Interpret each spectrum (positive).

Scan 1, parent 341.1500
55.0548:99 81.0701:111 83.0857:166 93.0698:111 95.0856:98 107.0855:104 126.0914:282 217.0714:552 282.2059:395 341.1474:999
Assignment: Low-mass fragments fit 93.0698 C7H9+, 83.0857 C6H11+, 81.0701 C6H9+. RT 186 s.

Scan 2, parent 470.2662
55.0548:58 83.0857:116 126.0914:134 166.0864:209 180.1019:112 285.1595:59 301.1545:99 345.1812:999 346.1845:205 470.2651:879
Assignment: Low-mass fragments fit 83.0857 C6H11+, 55.0548 C4H7+. RT 185 s.

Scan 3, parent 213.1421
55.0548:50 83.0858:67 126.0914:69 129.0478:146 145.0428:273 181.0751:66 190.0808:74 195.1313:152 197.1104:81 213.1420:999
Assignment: Mass differences fit H2O to 195.1313. Low-mass fragments fit 83.0858 C6H11+, 55.0548 C4H7+. RT 185 s.

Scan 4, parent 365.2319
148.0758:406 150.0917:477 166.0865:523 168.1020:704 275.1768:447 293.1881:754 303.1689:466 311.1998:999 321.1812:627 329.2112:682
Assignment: Mass differences fit 2 H2O to 329.2112, 3 H2O to 311.1998. Likely formula C21H32O5 ([M+H]+, ion C21H33O5+). A better scan would help confirm this. RT 186 s.
Structure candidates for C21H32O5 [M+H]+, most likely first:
  3a,11b,21-Trihydroxy-20-oxo-5b-pregnan-18-al, CC12CCC(O)CC1CCC1C2C(O)CC2(C=O)C(C(=O)CO)CCC12, p=0.17
  Tetrahydrocortisone, CC12CCC(O)CC1CCC1C2C(=O)CC2(C)C1CCC2(O)C(=O)CO, p=0.11
  CC12CC(=O)C3C(CC(O)C4CC(O)CCC43C)C1CCC2C(=O)CO, p=0.08
  other, p=0.64

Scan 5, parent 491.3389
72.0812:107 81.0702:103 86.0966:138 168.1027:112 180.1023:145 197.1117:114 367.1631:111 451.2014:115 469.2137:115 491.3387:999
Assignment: Low-mass fragments fit 86.0966 C5H12N+, 81.0702 C6H9+, 72.0812 C4H10N+. Often a marker: 86.0966 (leucine or isoleucine immonium); isomers are possible. RT 186 s.

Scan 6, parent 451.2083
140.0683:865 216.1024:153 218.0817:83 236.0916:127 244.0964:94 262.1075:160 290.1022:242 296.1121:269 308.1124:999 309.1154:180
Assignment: Tentative composition C22H31N2O8+. A better scan would help confirm this. RT 186 s.

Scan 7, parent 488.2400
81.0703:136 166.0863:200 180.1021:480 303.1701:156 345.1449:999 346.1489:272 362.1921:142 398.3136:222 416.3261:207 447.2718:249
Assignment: Tentative composition C25H34N3O7+. A better scan would help confirm this. RT 184 s.

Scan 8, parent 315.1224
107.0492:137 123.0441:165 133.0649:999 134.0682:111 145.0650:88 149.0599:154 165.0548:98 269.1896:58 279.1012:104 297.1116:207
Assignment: Mass differences fit H2O to 297.1116, 2 H2O to 279.1012. Fragments: 297.1116 C18H17O4+, 133.0649 C9H9O+, 123.0441 C7H7O2+. Tentatively 6-Hydroxyenterolactone, O=C1OCC(Cc2cccc(O)c2)C1Cc1cc(O)ccc1O or a related isomer (C18H18O5, [M+H]+). Class: Furanoid lignans. RT 185 s.
Structure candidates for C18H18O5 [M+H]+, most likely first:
  5-Hydroxyenterolactone, O=C1OCC(Cc2cccc(O)c2)C1Cc1cc(O)cc(O)c1, p=0.26
  4'-Hydroxyenterolactone, O=C1OCC(Cc2ccc(O)c(O)c2)C1Cc1cccc(O)c1, p=0.10
  4-Hydroxyenterolactone, O=C1OCC(Cc2cccc(O)c2)C1Cc1ccc(O)c(O)c1, p=0.08
  6'-Hydroxyenterolactone, O=C1OCC(Cc2cc(O)ccc2O)C1Cc1cccc(O)c1, p=0.04
  6-Hydroxyenterolactone, O=C1OCC(Cc2cccc(O)c2)C1Cc1cc(O)ccc1O, p=0.04
  other, p=0.48

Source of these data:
Sample origin: Rattus norvegicus
Acquired on: Q Exactive
Material: feces
Title: ONR RatStudy
Keywords: Sleep Deprivation
